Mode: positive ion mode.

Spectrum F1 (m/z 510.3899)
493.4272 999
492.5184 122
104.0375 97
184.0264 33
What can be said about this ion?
Tentative composition C26H57NO6P+. This scan alone may not settle the call. Some main peaks are unassigned, so the spectrum may be mixed. Eluted at 25.8 min.

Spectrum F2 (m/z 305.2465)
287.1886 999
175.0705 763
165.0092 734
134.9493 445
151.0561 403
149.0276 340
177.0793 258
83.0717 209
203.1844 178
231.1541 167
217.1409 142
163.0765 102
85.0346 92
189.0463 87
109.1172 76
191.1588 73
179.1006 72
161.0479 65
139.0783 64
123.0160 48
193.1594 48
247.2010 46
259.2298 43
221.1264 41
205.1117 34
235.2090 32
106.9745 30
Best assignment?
The ion is C20H33O2+. This scan alone may not settle the call. Some main peaks are unassigned, so the spectrum may be mixed. Eluted at 25.5 min.

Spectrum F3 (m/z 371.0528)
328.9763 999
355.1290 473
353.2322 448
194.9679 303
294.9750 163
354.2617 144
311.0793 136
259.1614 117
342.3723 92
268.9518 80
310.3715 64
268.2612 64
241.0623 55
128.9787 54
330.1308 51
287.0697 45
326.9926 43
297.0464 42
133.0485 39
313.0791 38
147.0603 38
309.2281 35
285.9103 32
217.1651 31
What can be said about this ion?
Likely metal adduct ion. This scan alone may not settle the call. Eluted at 26.0 min.

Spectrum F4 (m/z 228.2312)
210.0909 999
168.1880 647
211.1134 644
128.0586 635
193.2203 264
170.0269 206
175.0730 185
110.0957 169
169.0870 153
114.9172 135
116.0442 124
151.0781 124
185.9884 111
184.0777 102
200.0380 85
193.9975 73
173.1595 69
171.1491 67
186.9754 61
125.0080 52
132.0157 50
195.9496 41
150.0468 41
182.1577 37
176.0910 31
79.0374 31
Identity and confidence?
Tentative composition C14H30NO+. Some main peaks are unassigned, so the spectrum may be mixed. Eluted at 25.6 min.

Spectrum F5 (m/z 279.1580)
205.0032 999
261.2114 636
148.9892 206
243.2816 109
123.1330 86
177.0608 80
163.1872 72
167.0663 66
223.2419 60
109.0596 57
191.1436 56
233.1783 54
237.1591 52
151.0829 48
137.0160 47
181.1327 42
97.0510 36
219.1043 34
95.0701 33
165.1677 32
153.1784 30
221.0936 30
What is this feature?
The ion is C16H23O4+. This scan alone may not settle the call. Some main peaks are unassigned, so the spectrum may be mixed. Eluted at 26.0 min.

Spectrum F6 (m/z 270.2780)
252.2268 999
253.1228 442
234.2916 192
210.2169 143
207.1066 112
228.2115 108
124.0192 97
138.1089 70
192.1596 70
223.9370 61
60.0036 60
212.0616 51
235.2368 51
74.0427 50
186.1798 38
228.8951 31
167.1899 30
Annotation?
Tentative composition C17H36NO+. This scan alone may not settle the call. Some main peaks are unassigned, so the spectrum may be mixed. Eluted at 25.5 min.

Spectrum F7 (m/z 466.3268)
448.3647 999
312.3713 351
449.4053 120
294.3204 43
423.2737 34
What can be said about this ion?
The ion is C23H49NO6P+. This scan alone may not settle the call. Some main peaks are unassigned, so the spectrum may be mixed. Eluted at 26.0 min.

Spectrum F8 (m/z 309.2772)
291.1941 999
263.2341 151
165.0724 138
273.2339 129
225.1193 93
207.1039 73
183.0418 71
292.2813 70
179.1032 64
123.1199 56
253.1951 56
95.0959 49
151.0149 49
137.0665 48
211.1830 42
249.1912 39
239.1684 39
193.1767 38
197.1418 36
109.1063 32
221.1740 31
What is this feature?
The ion is C20H37O2+. This scan alone may not settle the call. Some main peaks are unassigned, so the spectrum may be mixed. Eluted at 25.8 min.

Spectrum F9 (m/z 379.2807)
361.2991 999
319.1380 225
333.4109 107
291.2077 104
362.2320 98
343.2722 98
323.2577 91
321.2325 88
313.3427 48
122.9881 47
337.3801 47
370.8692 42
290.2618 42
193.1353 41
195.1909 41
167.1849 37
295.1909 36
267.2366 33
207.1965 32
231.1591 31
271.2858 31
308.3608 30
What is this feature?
The ion is C21H40NaO4+. Another ion of the same compound would help confirm this. Some main peaks are unassigned, so the spectrum may be mixed. Eluted at 25.9 min.

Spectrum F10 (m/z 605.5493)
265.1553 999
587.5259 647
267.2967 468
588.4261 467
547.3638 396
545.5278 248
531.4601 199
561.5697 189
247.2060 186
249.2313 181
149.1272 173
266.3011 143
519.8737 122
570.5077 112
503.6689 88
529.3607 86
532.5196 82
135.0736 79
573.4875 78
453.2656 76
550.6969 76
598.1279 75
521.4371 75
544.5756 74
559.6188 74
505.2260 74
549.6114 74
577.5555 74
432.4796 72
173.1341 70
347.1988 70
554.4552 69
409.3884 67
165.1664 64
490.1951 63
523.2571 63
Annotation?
The ion is C39H73O4+. This scan alone may not settle the call. Eluted at 25.6 min.

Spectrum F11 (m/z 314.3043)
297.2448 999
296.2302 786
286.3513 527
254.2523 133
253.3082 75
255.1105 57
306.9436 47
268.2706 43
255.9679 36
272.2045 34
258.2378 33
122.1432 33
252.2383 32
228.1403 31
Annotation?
Tentative composition C19H40NO2+. Some main peaks are unassigned, so the spectrum may be mixed. Eluted at 25.6 min.

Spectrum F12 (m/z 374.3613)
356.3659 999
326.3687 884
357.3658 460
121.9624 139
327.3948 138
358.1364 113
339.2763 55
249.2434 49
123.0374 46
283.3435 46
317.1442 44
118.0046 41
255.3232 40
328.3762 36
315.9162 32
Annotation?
Tentative composition C22H48NO3+. This scan alone may not settle the call. Eluted at 25.8 min.

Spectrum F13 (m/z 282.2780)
282.2787 999 C18H36NO+ (precursor)
247.2417 261 C18H31+ (H2O + NH3 lost)
265.2523 228 C18H33O+ (NH3 lost)
97.1008 88 C7H13+
135.1167 81 C10H15+
114.0911 77 C6H12NO+
149.1323 74 C11H17+
111.1165 70 C8H15+
128.1068 63 C7H14NO+
121.1010 60 C9H13+
163.1480 58
95.0852 57 C7H11+
109.1009 53 C8H13+
142.1225 42 C8H16NO+
100.0754 40 C5H10NO+
156.1382 39 C9H18NO+
111.0803 38 C7H11O+
177.1634 34
125.0961 33 C8H13O+
123.1166 33 C9H15+
191.1792 32
170.1539 29 C10H20NO+
139.1117 28 C9H15O+
198.1850 26 C12H24NO+ (C6H12 lost)
184.1696 26 C11H22NO+ (C7H14 lost)
125.1323 24 C9H17+
97.0643 24 C6H9O+
165.1639 23 C12H21+
153.1271 23 C10H17O+
212.2004 23 C13H26NO+ (C5H10 lost)
137.1321 23 C10H17+
226.2167 21 C14H28NO+ (C4H8 lost)
107.0852 20 C8H11+
151.1480 20 C11H19+
181.1585 18 C12H21O+
167.1427 18 C11H19O+
Identity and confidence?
Tentatively the lipid FA 18:1 amide (C18H35NO, [M+H]+). Eluted at 25.8 min.

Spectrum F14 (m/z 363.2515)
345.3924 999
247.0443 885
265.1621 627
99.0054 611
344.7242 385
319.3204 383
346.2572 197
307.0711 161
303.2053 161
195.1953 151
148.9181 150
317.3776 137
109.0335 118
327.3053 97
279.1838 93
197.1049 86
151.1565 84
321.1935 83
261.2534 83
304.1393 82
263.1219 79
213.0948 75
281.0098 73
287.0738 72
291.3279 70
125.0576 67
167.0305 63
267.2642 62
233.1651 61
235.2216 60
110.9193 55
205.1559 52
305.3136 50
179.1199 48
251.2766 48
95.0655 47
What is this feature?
The ion is C22H35O4+. This scan alone may not settle the call. Some main peaks are unassigned, so the spectrum may be mixed. Eluted at 26.1 min.

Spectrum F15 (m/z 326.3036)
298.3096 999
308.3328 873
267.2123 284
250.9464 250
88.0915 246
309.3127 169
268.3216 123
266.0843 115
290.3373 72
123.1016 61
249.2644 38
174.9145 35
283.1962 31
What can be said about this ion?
The ion is C20H40NO2+. Some main peaks are unassigned, so the spectrum may be mixed. Eluted at 25.9 min.

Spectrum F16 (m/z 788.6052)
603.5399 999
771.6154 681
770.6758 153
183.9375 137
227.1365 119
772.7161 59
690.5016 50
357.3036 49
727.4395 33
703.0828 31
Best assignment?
Tentative composition C40H86NO13+. This scan alone may not settle the call. Some main peaks are unassigned, so the spectrum may be mixed. Eluted at 25.7 min.

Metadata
Species: Homo sapiens
Acquired on: LTQ Orbitrap Velos
Preparation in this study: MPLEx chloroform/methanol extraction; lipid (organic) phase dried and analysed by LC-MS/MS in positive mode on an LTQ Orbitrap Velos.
Treatment: icMERS-CoV infection
Method: lipidomics, positive mode
Time: 0 hours
Material: Calu-3 2B4 cells
Data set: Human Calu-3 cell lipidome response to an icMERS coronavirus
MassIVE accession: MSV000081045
